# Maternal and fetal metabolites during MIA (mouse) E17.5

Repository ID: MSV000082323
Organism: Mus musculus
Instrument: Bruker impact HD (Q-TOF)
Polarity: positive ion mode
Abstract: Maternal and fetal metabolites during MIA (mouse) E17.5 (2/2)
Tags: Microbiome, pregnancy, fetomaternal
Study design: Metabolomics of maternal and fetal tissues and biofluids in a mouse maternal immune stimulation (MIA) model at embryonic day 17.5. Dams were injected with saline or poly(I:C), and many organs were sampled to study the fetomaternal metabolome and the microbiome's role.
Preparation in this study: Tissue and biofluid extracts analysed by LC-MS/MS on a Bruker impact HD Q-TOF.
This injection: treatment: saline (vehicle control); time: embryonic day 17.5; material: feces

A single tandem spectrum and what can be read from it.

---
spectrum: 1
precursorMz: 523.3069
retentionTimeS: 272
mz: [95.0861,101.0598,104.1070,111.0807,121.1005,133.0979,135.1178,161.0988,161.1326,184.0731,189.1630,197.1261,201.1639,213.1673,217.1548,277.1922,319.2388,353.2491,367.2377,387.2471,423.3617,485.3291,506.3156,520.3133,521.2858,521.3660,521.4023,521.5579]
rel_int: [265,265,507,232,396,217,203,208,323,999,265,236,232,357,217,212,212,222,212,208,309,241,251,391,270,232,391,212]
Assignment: By mass alone: 161.1326 C12H17+, 121.1005 C9H13+, 111.0807 C7H11O+, 104.1070 C5H14NO+, 101.0598 C5H9O2+, 95.0861 C7H11+. Formula: undetermined. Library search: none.
